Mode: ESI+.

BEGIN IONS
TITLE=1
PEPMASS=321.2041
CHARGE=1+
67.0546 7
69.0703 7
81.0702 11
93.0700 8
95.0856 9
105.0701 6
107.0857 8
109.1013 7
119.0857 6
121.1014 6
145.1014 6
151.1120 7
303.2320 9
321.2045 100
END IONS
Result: Ion formula probably C17H30NaO4+. Elutes at 3.9 min.
Annotated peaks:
- m/z 321.2045 precursor
- m/z 151.1120 C10H15O+ (loss of C7H15NaO3)
- m/z 145.1014 C11H13+ (loss of C6H17NaO4)
- m/z 121.1014 C9H13+
- m/z 119.0857 C9H11+
- m/z 109.1013 C8H13+
- m/z 107.0857 C8H11+
- m/z 105.0701 C8H9+
- m/z 95.0856 C7H11+
- m/z 93.0700 C7H9+
- m/z 81.0702 C6H9+
- m/z 69.0703 C5H9+
- m/z 67.0546 C5H7+

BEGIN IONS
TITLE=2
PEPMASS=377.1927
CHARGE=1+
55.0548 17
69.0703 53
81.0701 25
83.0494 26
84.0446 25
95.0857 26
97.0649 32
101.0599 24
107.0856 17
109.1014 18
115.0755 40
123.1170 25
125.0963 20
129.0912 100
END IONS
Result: Ion formula probably C19H30NaO6+. Elutes at 3.9 min.
Annotated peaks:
- m/z 129.0912 C7H13O2+
- m/z 125.0963 C8H13O+
- m/z 123.1170 C9H15+
- m/z 115.0755 C6H11O2+
- m/z 109.1014 C8H13+
- m/z 107.0856 C8H11+
- m/z 101.0599 C5H9O2+
- m/z 97.0649 C6H9O+
- m/z 95.0857 C7H11+
- m/z 83.0494 C5H7O+
- m/z 81.0701 C6H9+
- m/z 69.0703 C5H9+
- m/z 55.0548 C4H7+

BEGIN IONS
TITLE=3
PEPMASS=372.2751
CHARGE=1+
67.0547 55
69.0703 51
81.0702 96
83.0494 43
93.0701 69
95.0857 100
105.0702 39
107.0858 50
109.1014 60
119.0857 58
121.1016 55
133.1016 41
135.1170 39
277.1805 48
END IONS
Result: Ion formula probably C20H38NO5+. Elutes at 4.0 min.
Annotated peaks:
- m/z 277.1805 C17H25O3+ (loss of C3H13NO2)
- m/z 135.1170 C10H15+
- m/z 133.1016 C10H13+
- m/z 121.1016 C9H13+
- m/z 119.0857 C9H11+
- m/z 109.1014 C8H13+
- m/z 107.0858 C8H11+
- m/z 105.0702 C8H9+
- m/z 95.0857 C7H11+
- m/z 93.0701 C7H9+
- m/z 83.0494 C5H7O+
- m/z 81.0702 C6H9+
- m/z 69.0703 C5H9+
- m/z 67.0547 C5H7+

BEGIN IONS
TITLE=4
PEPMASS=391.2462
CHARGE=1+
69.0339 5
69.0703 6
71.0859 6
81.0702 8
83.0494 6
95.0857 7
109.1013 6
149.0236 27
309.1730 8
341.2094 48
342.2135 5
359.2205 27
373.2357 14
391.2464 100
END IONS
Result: Likely formula C21H36O5 ([M+Na]+, ion C21H36NaO5+). Elutes at 4.1 min.
Annotated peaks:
- m/z 391.2464 precursor
- m/z 373.2357 C21H34NaO4+ (loss of H2O)
- m/z 359.2205 C20H32NaO4+ (loss of CH4O)
- m/z 149.0236 C8H5O3+
- m/z 109.1013 C8H13+
- m/z 95.0857 C7H11+
- m/z 83.0494 C5H7O+
- m/z 81.0702 C6H9+
- m/z 71.0859 C5H11+
- m/z 69.0703 C5H9+
- m/z 69.0339 C4H5O+

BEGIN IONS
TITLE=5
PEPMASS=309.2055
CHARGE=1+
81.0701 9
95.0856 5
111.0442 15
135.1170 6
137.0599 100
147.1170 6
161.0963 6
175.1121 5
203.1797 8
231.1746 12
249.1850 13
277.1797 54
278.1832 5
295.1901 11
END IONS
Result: Likely formula C18H28O4 ([M+H]+, ion C18H29O4+). Elutes at 4.1 min.
Annotated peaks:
- m/z 295.1901 C17H27O4+ (loss of CH2)
- m/z 277.1797 C17H25O3+ (loss of CH4O)
- m/z 249.1850 C16H25O2+ (loss of C2H4O2)
- m/z 231.1746 C16H23O+ (loss of C2H6O3)
- m/z 203.1797 C15H23+ (loss of C3H6O4)
- m/z 175.1121 C12H15O+ (loss of C6H14O3)
- m/z 161.0963 C11H13O+ (loss of C7H16O3)
- m/z 147.1170 C11H15+ (loss of C7H14O4)
- m/z 137.0599 C8H9O2+ (loss of C10H20O2)
- m/z 135.1170 C10H15+ (loss of C8H14O4)
- m/z 111.0442 C6H7O2+ (loss of C12H22O2)
- m/z 95.0856 C7H11+
- m/z 81.0701 C6H9+

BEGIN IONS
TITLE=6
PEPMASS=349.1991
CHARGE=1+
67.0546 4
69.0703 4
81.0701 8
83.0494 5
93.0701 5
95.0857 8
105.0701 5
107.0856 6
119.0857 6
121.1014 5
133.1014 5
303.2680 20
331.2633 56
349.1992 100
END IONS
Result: Ion formula probably C20H29O5+. A better scan would help confirm this. Elutes at 4.1 min.

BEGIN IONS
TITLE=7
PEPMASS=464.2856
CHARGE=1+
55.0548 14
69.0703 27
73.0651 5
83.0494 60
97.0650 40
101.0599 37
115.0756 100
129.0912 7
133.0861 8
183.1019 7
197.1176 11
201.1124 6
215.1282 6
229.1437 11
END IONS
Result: Tentatively CCCCC(O)CC(=O)OC(CCC)CC(=O)OC(CC)CC(=O)OC(C)CC(=O)O or a related isomer (C22H38O9, [M+NH4]+). Elutes at 4.1 min.
Annotated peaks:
- m/z 229.1437 C12H21O4+
- m/z 215.1282 C11H19O4+
- m/z 201.1124 C10H17O4+
- m/z 197.1176 C11H17O3+
- m/z 183.1019 C10H15O3+
- m/z 133.0861 C6H13O3+
- m/z 129.0912 C7H13O2+
- m/z 115.0756 C6H11O2+
- m/z 101.0599 C5H9O2+
- m/z 97.0650 C6H9O+
- m/z 83.0494 C5H7O+
- m/z 73.0651 C4H9O+
- m/z 69.0703 C5H9+
- m/z 55.0548 C4H7+

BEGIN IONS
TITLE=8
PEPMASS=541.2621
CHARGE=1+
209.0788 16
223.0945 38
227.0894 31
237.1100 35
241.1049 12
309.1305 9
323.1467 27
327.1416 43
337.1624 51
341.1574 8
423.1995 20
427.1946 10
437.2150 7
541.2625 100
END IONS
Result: Likely formula C25H42O11 ([M+Na]+, ion C25H42NaO11+). Elutes at 4.2 min.
Annotated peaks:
- m/z 541.2625 precursor
- m/z 341.1574 C15H26NaO7+
- m/z 337.1624 C16H26NaO6+
- m/z 327.1416 C14H24NaO7+
- m/z 323.1467 C15H24NaO6+
- m/z 309.1305 C14H22NaO6+
- m/z 241.1049 C10H18NaO5+
- m/z 237.1100 C11H18NaO4+
- m/z 227.0894 C9H16NaO5+
- m/z 223.0945 C10H16NaO4+
- m/z 209.0788 C9H14NaO4+

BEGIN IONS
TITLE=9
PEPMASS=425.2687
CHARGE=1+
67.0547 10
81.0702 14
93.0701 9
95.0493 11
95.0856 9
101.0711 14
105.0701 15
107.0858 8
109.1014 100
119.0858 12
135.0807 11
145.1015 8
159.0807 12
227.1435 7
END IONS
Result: Tentatively Apo-10a(2)-fucoxanthinal, CC(C=CC=O)=CC=CC=C(C)C=CC=C(C)C(=O)CC12OC1(C)CC(O)CC2(C)C or a related isomer (C27H36O4, [M+H]+). Likely class: Prenol lipids. Elutes at 4.2 min.
Annotated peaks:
- m/z 227.1435 C16H19O+ (loss of C11H18O3)
- m/z 159.0807 C11H11O+
- m/z 145.1015 C11H13+
- m/z 135.0807 C9H11O+
- m/z 119.0858 C9H11+
- m/z 109.1014 C8H13+
- m/z 107.0858 C8H11+
- m/z 105.0701 C8H9+
- m/z 95.0856 C7H11+
- m/z 95.0493 C6H7O+
- m/z 93.0701 C7H9+
- m/z 81.0702 C6H9+
- m/z 67.0547 C5H7+
Candidates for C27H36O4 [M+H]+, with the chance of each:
- Apo-10a(2)-fucoxanthinal, CC(C=CC=O)=CC=CC=C(C)C=CC=C(C)C(=O)CC12OC1(C)CC(O)CC2(C)C 40%
- CC(C=CC=O)=CC=CC=C(C)C=CC=C(C)C(=O)CC(=O)C1(C)CC(O)CC1(C)C (in silico) 5%
- something else 55%

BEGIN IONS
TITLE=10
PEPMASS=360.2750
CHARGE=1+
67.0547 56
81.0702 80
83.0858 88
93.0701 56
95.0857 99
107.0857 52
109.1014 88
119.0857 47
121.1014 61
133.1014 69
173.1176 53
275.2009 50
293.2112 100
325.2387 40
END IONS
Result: Tentatively the lipid FA 18:2;O3 methyl ester (C19H34O5, [M+NH4]+). Elutes at 4.2 min.
Annotated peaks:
- m/z 325.2387 C19H33O4+ (loss of H2O + NH3)
- m/z 293.2112 C18H29O3+ (loss of CH9NO2)
- m/z 275.2009 C18H27O2+ (loss of CH11NO3)
- m/z 173.1176 C9H17O3+ (loss of C10H21NO2)
- m/z 133.1014 C10H13+
- m/z 121.1014 C9H13+
- m/z 119.0857 C9H11+
- m/z 109.1014 C8H13+
- m/z 107.0857 C8H11+
- m/z 95.0857 C7H11+
- m/z 93.0701 C7H9+
- m/z 83.0858 C6H11+
- m/z 81.0702 C6H9+
- m/z 67.0547 C5H7+

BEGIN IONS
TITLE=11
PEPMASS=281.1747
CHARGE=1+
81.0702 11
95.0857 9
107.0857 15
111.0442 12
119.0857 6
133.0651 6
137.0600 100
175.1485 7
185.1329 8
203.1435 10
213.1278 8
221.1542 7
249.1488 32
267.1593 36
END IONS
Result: Likely formula C16H24O4 ([M+H]+, ion C16H25O4+). Elutes at 4.2 min.
Annotated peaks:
- m/z 267.1593 C15H23O4+ (loss of CH2)
- m/z 249.1488 C15H21O3+ (loss of CH4O)
- m/z 221.1542 C14H21O2+ (loss of C2H4O2)
- m/z 213.1278 C15H17O+ (loss of CH8O3)
- m/z 203.1435 C14H19O+ (loss of C2H6O3)
- m/z 185.1329 C14H17+ (loss of C2H8O4)
- m/z 175.1485 C13H19+ (loss of C3H6O4)
- m/z 137.0600 C8H9O2+ (loss of C8H16O2)
- m/z 133.0651 C9H9O+ (loss of C7H16O3)
- m/z 119.0857 C9H11+ (loss of C7H14O4)
- m/z 111.0442 C6H7O2+ (loss of C10H18O2)
- m/z 107.0857 C8H11+ (loss of C8H14O4)
- m/z 95.0857 C7H11+ (loss of C9H14O4)
- m/z 81.0702 C6H9+

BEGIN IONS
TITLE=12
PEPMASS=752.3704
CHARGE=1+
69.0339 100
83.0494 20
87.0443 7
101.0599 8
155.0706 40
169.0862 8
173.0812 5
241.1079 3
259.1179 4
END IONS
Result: Likely formula C34H54O17 ([M+NH4]+, ion C34H58NO17+). Likely class: Carboxylic acids and derivatives. Elutes at 4.2 min.
Annotated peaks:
- m/z 259.1179 C12H19O6+
- m/z 173.0812 C8H13O4+
- m/z 169.0862 C9H13O3+
- m/z 155.0706 C8H11O3+
- m/z 101.0599 C5H9O2+
- m/z 87.0443 C4H7O2+
- m/z 83.0494 C5H7O+
- m/z 69.0339 C4H5O+
Candidates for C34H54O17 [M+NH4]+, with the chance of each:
- CCOC(=O)CC(C)OC(=O)CC(C)OC(=O)CC(C)OC(=O)CC(C)OC(=O)CC(C)OC(=O)CC(C)OC(=O)CC(C)OC(=O)CC(C)O (in silico) 21%
- something else 79%

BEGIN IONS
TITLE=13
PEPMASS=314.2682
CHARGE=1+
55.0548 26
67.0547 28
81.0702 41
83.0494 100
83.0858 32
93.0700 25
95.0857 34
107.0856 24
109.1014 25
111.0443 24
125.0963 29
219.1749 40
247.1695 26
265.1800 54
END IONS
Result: Tentatively the lipid FA 18:2;O (C18H32O3, [M+NH4]+). Elutes at 4.3 min.
Annotated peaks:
- m/z 219.1749 C15H23O+ (loss of C3H13NO2)
- m/z 125.0963 C8H13O+ (loss of C10H23NO2)
- m/z 111.0443 C6H7O2+
- m/z 109.1014 C8H13+
- m/z 107.0856 C8H11+
- m/z 95.0857 C7H11+
- m/z 93.0700 C7H9+
- m/z 83.0858 C6H11+
- m/z 83.0494 C5H7O+
- m/z 81.0702 C6H9+
- m/z 67.0547 C5H7+
- m/z 55.0548 C4H7+

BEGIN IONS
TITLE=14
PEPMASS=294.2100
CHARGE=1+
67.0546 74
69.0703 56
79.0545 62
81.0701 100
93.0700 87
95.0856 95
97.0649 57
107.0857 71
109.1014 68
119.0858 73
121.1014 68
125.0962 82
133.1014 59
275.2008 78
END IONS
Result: Fragments with one fitting formula: 93.0700 C7H9+, 81.0701 C6H9+, 79.0545 C6H7+, 69.0703 C5H9+, 67.0546 C5H7+. Formula candidates: C14H32NO3S+ (score 0.15, explains 90%). Elutes at 4.3 min.

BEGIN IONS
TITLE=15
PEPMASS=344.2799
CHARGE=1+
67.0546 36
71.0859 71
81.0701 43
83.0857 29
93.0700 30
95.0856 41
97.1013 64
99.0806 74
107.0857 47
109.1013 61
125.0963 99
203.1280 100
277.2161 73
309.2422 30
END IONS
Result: Likely formula C19H34O4 ([M+NH4]+, ion C19H38NO4+). Likely class: Fatty Acyls. Elutes at 4.3 min.
Annotated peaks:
- m/z 309.2422 C19H33O3+ (loss of H2O + NH3)
- m/z 277.2161 C18H29O2+ (loss of CH9NO2)
- m/z 203.1280 C10H19O4+ (loss of C9H19N)
- m/z 125.0963 C8H13O+
- m/z 109.1013 C8H13+
- m/z 107.0857 C8H11+
- m/z 99.0806 C6H11O+
- m/z 97.1013 C7H13+
- m/z 95.0856 C7H11+
- m/z 93.0700 C7H9+
- m/z 83.0857 C6H11+
- m/z 81.0701 C6H9+
- m/z 71.0859 C5H11+
- m/z 67.0546 C5H7+

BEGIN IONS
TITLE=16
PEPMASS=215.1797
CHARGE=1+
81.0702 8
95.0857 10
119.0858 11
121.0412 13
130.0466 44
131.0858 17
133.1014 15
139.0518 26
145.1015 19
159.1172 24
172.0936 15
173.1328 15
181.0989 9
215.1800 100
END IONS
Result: Ion formula C16H23+; adduct and structure open. Elutes at 4.3 min.
Annotated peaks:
- m/z 215.1800 precursor
- m/z 173.1328 C13H17+ (loss of C3H6)
- m/z 159.1172 C12H15+ (loss of C4H8)
- m/z 145.1015 C11H13+ (loss of C5H10)
- m/z 133.1014 C10H13+ (loss of C6H10)
- m/z 131.0858 C10H11+ (loss of C6H12)
- m/z 119.0858 C9H11+ (loss of C7H12)
- m/z 95.0857 C7H11+ (loss of C9H12)
- m/z 81.0702 C6H9+ (loss of C10H14)

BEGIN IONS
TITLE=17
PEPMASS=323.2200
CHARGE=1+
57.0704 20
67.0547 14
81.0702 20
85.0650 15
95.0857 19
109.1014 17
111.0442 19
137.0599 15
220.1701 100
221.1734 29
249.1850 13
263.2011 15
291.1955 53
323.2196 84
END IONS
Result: Ion formula C19H31O4+; adduct and structure open. A better scan would help confirm this. Elutes at 4.3 min.
Annotated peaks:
- m/z 323.2196 precursor
- m/z 291.1955 C18H27O3+ (loss of CH4O)
- m/z 263.2011 C17H27O2+ (loss of C2H4O2)
- m/z 249.1850 C16H25O2+ (loss of C3H6O2)
- m/z 137.0599 C8H9O2+ (loss of C11H22O2)
- m/z 111.0442 C6H7O2+
- m/z 109.1014 C8H13+
- m/z 95.0857 C7H11+
- m/z 85.0650 C5H9O+
- m/z 81.0702 C6H9+
- m/z 67.0547 C5H7+
- m/z 57.0704 C4H9+

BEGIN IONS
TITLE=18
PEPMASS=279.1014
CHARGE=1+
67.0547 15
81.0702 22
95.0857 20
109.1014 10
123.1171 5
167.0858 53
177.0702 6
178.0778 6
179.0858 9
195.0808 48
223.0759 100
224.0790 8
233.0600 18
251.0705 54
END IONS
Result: Likely formula C18H14O3 ([M+H]+, ion C18H15O3+). Elutes at 4.4 min.
Annotated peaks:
- m/z 251.0705 C16H11O3+ (loss of C2H4)
- m/z 233.0600 C16H9O2+ (loss of C2H6O)
- m/z 223.0759 C15H11O2+ (loss of C3H4O)
- m/z 195.0808 C14H11O+ (loss of C4H4O2)
- m/z 179.0858 C14H11+ (loss of C4H4O3)
- m/z 177.0702 C14H9+ (loss of C4H6O3)
- m/z 167.0858 C13H11+ (loss of C5H4O3)
- m/z 81.0702 C6H9+ (loss of C12H6O3)
- m/z 67.0547 C5H7+
Candidates, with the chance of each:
- 2-ethoxy-3-phenylnaphthalene-1,4-dione, CCOC1=C(c2ccccc2)C(=O)c2ccccc2C1=O as [M+H]+ 49%
- 2-ethoxy-6-phenylnaphthalene-1,4-dione, CCOC1=CC(=O)c2cc(-c3ccccc3)ccc2C1=O as [M+H]+ 7%
- ethyl 2-[3-(2-hydroxyphenyl)prop-2-enoyl]benzoate, CCOC(=O)c1ccccc1C(=O)C=Cc1ccccc1O as [M+H-H2O]+ 4%
- CCOC1=C(c2ccccc2)C(=O)C(=O)c2ccccc21 as [M+H]+ (in silico) 3%
- something else 37%

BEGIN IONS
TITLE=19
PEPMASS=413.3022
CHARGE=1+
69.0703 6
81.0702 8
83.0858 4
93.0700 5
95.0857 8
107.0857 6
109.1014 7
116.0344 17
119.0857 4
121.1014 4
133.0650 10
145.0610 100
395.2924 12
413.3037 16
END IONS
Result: Likely formula C22H42N2O6 ([M+H-H2O]+, ion C22H41N2O5+). Likely class: Carboxylic acids and derivatives. A better scan would help confirm this. Elutes at 4.4 min.
Annotated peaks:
- m/z 413.3037 precursor
- m/z 395.2924 C22H39N2O4+ (loss of H2O)
- m/z 145.0610 C5H9N2O3+
- m/z 133.0650 C9H9O+
- m/z 121.1014 C9H13+
- m/z 119.0857 C9H11+
- m/z 116.0344 C4H6NO3+
- m/z 109.1014 C8H13+
- m/z 107.0857 C8H11+
- m/z 95.0857 C7H11+
- m/z 93.0700 C7H9+
- m/z 83.0858 C6H11+
- m/z 81.0702 C6H9+
- m/z 69.0703 C5H9+

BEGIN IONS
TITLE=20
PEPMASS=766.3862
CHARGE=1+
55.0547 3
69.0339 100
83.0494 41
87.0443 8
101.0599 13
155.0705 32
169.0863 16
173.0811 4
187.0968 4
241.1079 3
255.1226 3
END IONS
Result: Ion formula probably C35H60NO17+. Elutes at 4.4 min.
Annotated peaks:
- m/z 173.0811 C8H13O4+
- m/z 169.0863 C9H13O3+
- m/z 155.0705 C8H11O3+
- m/z 101.0599 C5H9O2+
- m/z 87.0443 C4H7O2+
- m/z 83.0494 C5H7O+
- m/z 69.0339 C4H5O+

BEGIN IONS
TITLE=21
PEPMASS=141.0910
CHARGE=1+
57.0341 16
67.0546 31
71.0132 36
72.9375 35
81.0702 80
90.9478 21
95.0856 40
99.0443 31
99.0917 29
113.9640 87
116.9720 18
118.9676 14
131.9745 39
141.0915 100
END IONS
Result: Precursor loses C3H6 to 99.0443, CH2O2 to 95.0856, C2H4O2 to 81.0702. Fragments with one fitting formula: 99.0917 C5H11N2+, 95.0856 C7H11+, 81.0702 C6H9+, 71.0132 C3H3O2+, 67.0546 C5H7+, 57.0341 C3H5O+. Elutes at 4.4 min.

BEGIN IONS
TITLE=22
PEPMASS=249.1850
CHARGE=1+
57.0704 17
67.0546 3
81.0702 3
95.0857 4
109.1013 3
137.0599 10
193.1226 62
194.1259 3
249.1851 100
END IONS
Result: [M+H]+ of C16H24O2, probably 3',5'-Bis(tert-butyl)-4'-hydroxyacetophenone, CC(=O)c1cc(C(C)(C)C)c(O)c(C(C)(C)C)c1. Elutes at 4.4 min.
Annotated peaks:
- m/z 249.1851 precursor
- m/z 193.1226 C12H17O2+ (piece *c1cc(C(C)=O)cc(C(C)(C)C)c1O)
- m/z 137.0599 C8H9O2+ (loss of C8H16)
- m/z 109.1013 C8H13+ (loss of C8H12O2)
- m/z 95.0857 C7H11+ (loss of C9H14O2)
- m/z 81.0702 C6H9+ (loss of C10H16O2)
- m/z 67.0546 C5H7+ (loss of C11H18O2)
- m/z 57.0704 C4H9+ (piece *C(C)(C)C)
Candidates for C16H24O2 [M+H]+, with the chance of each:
- 3',5'-Bis(tert-butyl)-4'-hydroxyacetophenone, CC(=O)c1cc(C(C)(C)C)c(O)c(C(C)(C)C)c1 74%
- 1-(3,5-ditert-butyl-2-hydroxyphenyl)ethanone, CC(=O)c1cc(C(C)(C)C)cc(C(C)(C)C)c1O 3%
- 7-tert-butyl-2,2,8-trimethyl-3,4-dihydrochromen-6-ol, Cc1c2c(cc(O)c1C(C)(C)C)CCC(C)(C)O2 3%
- something else 20%

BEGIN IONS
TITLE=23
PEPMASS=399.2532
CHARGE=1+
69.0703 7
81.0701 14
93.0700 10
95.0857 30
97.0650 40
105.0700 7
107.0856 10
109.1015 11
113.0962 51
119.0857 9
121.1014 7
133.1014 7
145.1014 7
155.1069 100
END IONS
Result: Likely formula C25H34O4 ([M+H]+, ion C25H35O4+). Elutes at 4.4 min.
Annotated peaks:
- m/z 155.1069 C9H15O2+
- m/z 145.1014 C11H13+
- m/z 133.1014 C10H13+
- m/z 121.1014 C9H13+
- m/z 119.0857 C9H11+
- m/z 113.0962 C7H13O+
- m/z 109.1015 C8H13+
- m/z 107.0856 C8H11+
- m/z 105.0700 C8H9+
- m/z 97.0650 C6H9O+
- m/z 95.0857 C7H11+
- m/z 93.0700 C7H9+
- m/z 81.0701 C6H9+
- m/z 69.0703 C5H9+
Candidates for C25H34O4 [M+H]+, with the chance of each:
- CC(C=O)=CC=CC=C(C)C=CC=C(C)C(O)=CC(=O)C1(C)CC(O)CC1(C)C 13%
- CC(=O)CC(O)CC(C)=C(C)CC(=O)C(C)=CC=CC(C)=CC=CC=C(C)C=O 9%
- something else 78%

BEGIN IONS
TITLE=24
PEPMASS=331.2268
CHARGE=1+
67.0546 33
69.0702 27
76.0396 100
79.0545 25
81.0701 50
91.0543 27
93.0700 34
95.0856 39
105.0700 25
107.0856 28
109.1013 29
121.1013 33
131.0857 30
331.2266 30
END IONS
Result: Ion formula probably C19H32NaO3+. Elutes at 4.5 min.
Annotated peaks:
- m/z 331.2266 precursor
- m/z 131.0857 C10H11+
- m/z 121.1013 C9H13+
- m/z 109.1013 C8H13+
- m/z 107.0856 C8H11+
- m/z 105.0700 C8H9+
- m/z 95.0856 C7H11+
- m/z 93.0700 C7H9+
- m/z 91.0543 C7H7+
- m/z 81.0701 C6H9+
- m/z 79.0545 C6H7+
- m/z 69.0702 C5H9+
- m/z 67.0546 C5H7+

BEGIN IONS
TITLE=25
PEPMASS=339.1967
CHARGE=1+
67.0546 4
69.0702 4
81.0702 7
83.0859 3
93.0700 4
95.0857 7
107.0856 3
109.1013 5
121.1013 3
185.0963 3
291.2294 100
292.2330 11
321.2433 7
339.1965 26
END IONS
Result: Ion formula probably C22H27O3+. A better scan would help confirm this. Much of the strong signal is not assigned to this ion. Elutes at 4.5 min.

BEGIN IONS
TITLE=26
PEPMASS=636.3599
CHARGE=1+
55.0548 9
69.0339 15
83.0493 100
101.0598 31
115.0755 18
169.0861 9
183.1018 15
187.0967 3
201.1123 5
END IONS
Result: Likely formula C30H50O13 ([M+NH4]+, ion C30H54NO13+). Elutes at 4.5 min.
Annotated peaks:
- m/z 201.1123 C10H17O4+
- m/z 183.1018 C10H15O3+
- m/z 169.0861 C9H13O3+
- m/z 115.0755 C6H11O2+
- m/z 101.0598 C5H9O2+
- m/z 83.0493 C5H7O+
- m/z 69.0339 C4H5O+
- m/z 55.0548 C4H7+

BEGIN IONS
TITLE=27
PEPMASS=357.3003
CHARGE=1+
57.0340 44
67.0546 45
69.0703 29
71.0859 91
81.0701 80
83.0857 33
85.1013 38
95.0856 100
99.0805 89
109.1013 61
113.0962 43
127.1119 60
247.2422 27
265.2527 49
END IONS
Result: Likely formula C21H40O4 ([M+H]+, ion C21H41O4+). Likely class: Glycerolipids. Elutes at 4.5 min.
Annotated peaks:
- m/z 265.2527 C18H33O+ (loss of C3H8O3)
- m/z 247.2422 C18H31+ (loss of C3H10O4)
- m/z 127.1119 C8H15O+
- m/z 113.0962 C7H13O+
- m/z 109.1013 C8H13+
- m/z 99.0805 C6H11O+
- m/z 95.0856 C7H11+
- m/z 85.1013 C6H13+
- m/z 83.0857 C6H11+
- m/z 81.0701 C6H9+
- m/z 71.0859 C5H11+
- m/z 69.0703 C5H9+
- m/z 67.0546 C5H7+
- m/z 57.0340 C3H5O+

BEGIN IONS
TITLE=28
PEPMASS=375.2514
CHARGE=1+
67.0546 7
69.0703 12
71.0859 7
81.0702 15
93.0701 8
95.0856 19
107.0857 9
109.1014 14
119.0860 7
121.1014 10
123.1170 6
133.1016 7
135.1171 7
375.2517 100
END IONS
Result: Likely formula C23H34O4 ([M+H]+, ion C23H35O4+). A better scan would help confirm this. Elutes at 4.6 min.
Annotated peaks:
- m/z 375.2517 precursor
- m/z 135.1171 C10H15+
- m/z 133.1016 C10H13+
- m/z 123.1170 C9H15+
- m/z 121.1014 C9H13+
- m/z 119.0860 C9H11+
- m/z 109.1014 C8H13+
- m/z 107.0857 C8H11+
- m/z 95.0856 C7H11+
- m/z 93.0701 C7H9+
- m/z 81.0702 C6H9+
- m/z 71.0859 C5H11+
- m/z 69.0703 C5H9+
- m/z 67.0546 C5H7+

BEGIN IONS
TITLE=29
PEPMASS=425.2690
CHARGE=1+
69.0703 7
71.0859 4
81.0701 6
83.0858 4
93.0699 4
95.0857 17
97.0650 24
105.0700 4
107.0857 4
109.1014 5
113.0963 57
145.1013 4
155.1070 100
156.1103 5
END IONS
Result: Ion formula probably C27H37O4+. Elutes at 4.6 min.
Annotated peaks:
- m/z 155.1070 C9H15O2+
- m/z 113.0963 C7H13O+
- m/z 109.1014 C8H13+
- m/z 107.0857 C8H11+
- m/z 97.0650 C6H9O+
- m/z 95.0857 C7H11+
- m/z 81.0701 C6H9+
- m/z 69.0703 C5H9+

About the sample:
Source given for the study: environmental samples
MS platform: Q Exactive
Preparation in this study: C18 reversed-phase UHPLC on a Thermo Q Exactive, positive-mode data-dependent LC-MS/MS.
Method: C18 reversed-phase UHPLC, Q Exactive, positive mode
Project: EMP 500 Metabolomics
Accession: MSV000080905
